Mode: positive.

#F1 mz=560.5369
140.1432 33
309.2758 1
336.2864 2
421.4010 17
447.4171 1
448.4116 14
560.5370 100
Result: Candidate ion formulas, none certain: C37H70NO2+ 0.75. If C37H70NO2+: peaks explained: 448.4116 C29H54NO2+, 447.4171 C30H55O2+, 421.4010 C28H53O2+, 140.1432 C9H18N+. Elutes at 27.3 min.

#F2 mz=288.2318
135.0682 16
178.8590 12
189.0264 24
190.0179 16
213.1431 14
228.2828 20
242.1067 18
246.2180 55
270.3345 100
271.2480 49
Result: Tentative composition C19H30NO+. A better scan would help confirm this. Elutes at 27.3 min.

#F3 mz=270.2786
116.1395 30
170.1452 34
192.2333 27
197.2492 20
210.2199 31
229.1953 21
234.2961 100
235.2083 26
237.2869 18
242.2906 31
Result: Tentative composition C17H36NO+. Much of the strong signal is not assigned to this ion. Elutes at 27.4 min.

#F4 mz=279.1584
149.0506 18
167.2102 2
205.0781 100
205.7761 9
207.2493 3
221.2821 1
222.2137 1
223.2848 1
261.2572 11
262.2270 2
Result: Ion formula C16H23O4+; adduct and structure open. A better scan would help confirm this. Much of the strong signal is not assigned to this ion. Elutes at 27.4 min.

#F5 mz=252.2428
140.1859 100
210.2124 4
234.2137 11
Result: Ion formula C15H30N3+; adduct and structure open. A better scan would help confirm this. Much of the strong signal is not assigned to this ion. Elutes at 27.4 min.

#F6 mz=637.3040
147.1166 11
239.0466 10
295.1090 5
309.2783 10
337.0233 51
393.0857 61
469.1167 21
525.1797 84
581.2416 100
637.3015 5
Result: Tentative composition C33H51O8P2+. Estimated probability 0.58. Elutes at 27.4 min.
Assigned peaks: m/z 147.1166 C11H15+; m/z 239.0466 C11H12O4P+; m/z 295.1090 C15H20O4P+; m/z 309.2783 C20H37O2+; m/z 337.0233 C11H15O8P2+; m/z 393.0857 C15H23O8P2+; m/z 469.1167 C21H27O8P2+; m/z 525.1797 C25H35O8P2+; m/z 581.2416 C29H43O8P2+ (loss of C4H8); m/z 637.3015 precursor
Chance of each structure for C33H50O8P2 [M+H]+: CC(C)(C)c1ccc(OP2(=O)OCC3(CO2)COP(=O)(Oc2ccc(C(C)(C)C)cc2C(C)(C)C)OC3)c(C(C)(C)C)c1 28%; none of these 72%

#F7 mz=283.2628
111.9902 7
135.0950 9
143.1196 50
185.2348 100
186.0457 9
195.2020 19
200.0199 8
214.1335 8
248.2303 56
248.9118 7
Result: Tentative composition C18H35O2+. Much of the strong signal is not assigned to this ion. Elutes at 27.5 min.

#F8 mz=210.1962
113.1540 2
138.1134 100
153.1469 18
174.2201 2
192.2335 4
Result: Ion formula C12H24N3+; adduct and structure open. A better scan would help confirm this. Much of the strong signal is not assigned to this ion. Elutes at 27.5 min.

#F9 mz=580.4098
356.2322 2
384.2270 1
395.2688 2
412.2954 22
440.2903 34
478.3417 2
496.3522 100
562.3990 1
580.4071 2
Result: Tentative composition C35H54N3O4+. Estimated probability 0.64. Elutes at 27.5 min.
Assigned peaks: m/z 412.2954 C25H38N3O2+; m/z 440.2903 C26H38N3O3+; m/z 496.3522 C30H46N3O3+ (loss of C5H8O); m/z 580.4071 precursor

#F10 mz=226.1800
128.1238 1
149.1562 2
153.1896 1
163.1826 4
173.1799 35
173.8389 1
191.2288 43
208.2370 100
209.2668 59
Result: Ion formula C13H24NO2+; adduct and structure open. A better scan would help confirm this. Much of the strong signal is not assigned to this ion. Elutes at 27.5 min.

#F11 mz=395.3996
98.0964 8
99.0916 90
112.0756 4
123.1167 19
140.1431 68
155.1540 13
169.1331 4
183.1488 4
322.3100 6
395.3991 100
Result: Tentative composition C25H51N2O+. Estimated probability 0.78. Elutes at 27.6 min.
Assigned peaks: m/z 98.0964 C6H12N+; m/z 99.0916 C5H11N2+; m/z 112.0756 C6H10NO+; m/z 123.1167 C9H15+; m/z 140.1431 C9H18N+; m/z 155.1540 C9H19N2+; m/z 183.1488 C10H19N2O+; m/z 322.3100 C21H40NO+ (loss of C4H11N); m/z 395.3991 precursor

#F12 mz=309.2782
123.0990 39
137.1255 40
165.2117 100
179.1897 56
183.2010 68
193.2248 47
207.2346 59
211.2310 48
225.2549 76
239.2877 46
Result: Tentative composition C20H37O2+. Much of the strong signal is not assigned to this ion. Elutes at 27.6 min.

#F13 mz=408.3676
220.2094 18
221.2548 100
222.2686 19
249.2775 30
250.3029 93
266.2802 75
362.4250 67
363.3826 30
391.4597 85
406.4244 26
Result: Tentative composition C22H50NO5+. This ion alone may not settle the call. Much of the strong signal is not assigned to this ion. Elutes at 27.6 min.

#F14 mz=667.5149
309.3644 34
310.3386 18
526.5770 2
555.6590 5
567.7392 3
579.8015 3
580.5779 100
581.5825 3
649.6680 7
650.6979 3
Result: Reads as inorganic or metal-containing ion. Estimated probability 0.80. Elutes at 27.6 min.

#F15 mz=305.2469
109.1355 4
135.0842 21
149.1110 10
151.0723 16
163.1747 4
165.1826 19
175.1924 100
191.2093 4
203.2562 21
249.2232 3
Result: Ion formula C20H33O2+; adduct and structure open. A better scan would help confirm this. Much of the strong signal is not assigned to this ion. Elutes at 27.7 min.

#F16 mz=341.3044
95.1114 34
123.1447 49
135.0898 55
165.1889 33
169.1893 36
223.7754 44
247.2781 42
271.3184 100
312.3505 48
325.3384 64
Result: Ion formula C21H41O3+; adduct and structure open. A better scan would help confirm this. Much of the strong signal is not assigned to this ion. Elutes at 27.7 min.

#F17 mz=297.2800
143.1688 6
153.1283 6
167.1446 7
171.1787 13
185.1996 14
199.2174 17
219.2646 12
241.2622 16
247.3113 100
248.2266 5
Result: Ion formula C19H37O2+; adduct and structure open. A better scan would help confirm this. Much of the strong signal is not assigned to this ion. Elutes at 27.8 min.

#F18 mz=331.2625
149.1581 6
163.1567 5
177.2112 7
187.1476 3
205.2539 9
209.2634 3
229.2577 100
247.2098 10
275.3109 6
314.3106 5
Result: Ion formula C22H35O2+; adduct and structure open. A better scan would help confirm this. Much of the strong signal is not assigned to this ion. Elutes at 27.8 min.

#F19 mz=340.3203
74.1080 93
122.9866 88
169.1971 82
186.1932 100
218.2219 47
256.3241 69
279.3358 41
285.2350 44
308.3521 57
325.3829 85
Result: Tentative composition C21H42NO2+. Much of the strong signal is not assigned to this ion. Elutes at 27.9 min.

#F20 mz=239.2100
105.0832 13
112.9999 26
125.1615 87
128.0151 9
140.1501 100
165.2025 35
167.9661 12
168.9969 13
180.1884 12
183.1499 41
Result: Tentative composition C14H27N2O+. A better scan would help confirm this. Much of the strong signal is not assigned to this ion. Elutes at 27.9 min.

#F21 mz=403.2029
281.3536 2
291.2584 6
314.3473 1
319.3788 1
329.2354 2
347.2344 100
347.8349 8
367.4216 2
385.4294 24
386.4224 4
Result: Tentative composition C23H32O4P+. A better scan would help confirm this. Much of the strong signal is not assigned to this ion. Elutes at 28.0 min.

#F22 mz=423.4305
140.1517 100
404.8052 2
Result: Tentative composition C27H55N2O+. A better scan would help confirm this. Much of the strong signal is not assigned to this ion. Elutes at 28.0 min.

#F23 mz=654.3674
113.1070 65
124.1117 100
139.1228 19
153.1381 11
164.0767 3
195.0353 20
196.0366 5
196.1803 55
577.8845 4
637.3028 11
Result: Small ions: 153.1381 C9H17N2+, 139.1228 C8H15N2+, 124.1117 C8H14N+, 113.1070 C6H13N2+. Elutes at 28.0 min.

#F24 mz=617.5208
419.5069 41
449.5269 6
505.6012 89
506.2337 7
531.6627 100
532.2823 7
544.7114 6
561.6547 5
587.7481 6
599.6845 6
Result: Reads as inorganic or metal-containing ion. Estimated probability 0.80. Elutes at 28.1 min.

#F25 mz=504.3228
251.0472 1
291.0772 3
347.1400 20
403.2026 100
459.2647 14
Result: Neutral losses: C2H7N to 459.2647. Candidate ion formulas, none certain: C29H47NO4P+ 0.18. Elutes at 28.1 min.

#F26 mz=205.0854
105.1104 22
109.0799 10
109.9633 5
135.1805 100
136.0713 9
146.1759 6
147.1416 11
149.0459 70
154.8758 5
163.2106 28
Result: Ion formula C12H13O3+; adduct and structure open. A better scan would help confirm this. Much of the strong signal is not assigned to this ion. Elutes at 28.2 min.

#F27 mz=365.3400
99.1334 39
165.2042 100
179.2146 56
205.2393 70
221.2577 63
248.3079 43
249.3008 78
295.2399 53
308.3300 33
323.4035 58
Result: Ion formula C24H45O2+; adduct and structure open. A better scan would help confirm this. Much of the strong signal is not assigned to this ion. Elutes at 28.2 min.

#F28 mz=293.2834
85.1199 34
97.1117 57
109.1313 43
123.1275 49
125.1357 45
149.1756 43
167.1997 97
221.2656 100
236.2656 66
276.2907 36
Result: Ion formula C20H37O+; adduct and structure open. A better scan would help confirm this. Much of the strong signal is not assigned to this ion. Elutes at 28.2 min.

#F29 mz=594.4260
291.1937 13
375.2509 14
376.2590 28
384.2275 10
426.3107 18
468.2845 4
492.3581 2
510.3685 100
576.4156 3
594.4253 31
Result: Candidate ion formulas, none certain: C34H61NO5P+ 0.44. Elutes at 28.2 min.

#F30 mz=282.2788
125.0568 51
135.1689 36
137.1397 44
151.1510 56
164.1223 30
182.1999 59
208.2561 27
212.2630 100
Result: Tentative composition C18H36NO+. Much of the strong signal is not assigned to this ion. Elutes at 28.4 min.

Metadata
Organism or sample type: Homo sapiens
Acquired on: LTQ Orbitrap Velos
Study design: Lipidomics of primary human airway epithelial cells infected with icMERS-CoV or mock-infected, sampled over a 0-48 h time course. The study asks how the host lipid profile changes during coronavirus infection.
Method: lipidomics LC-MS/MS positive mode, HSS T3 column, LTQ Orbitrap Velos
Time: 48 h
Treatment: icMERS-CoV infection
Material: primary human airway epithelial cells
Data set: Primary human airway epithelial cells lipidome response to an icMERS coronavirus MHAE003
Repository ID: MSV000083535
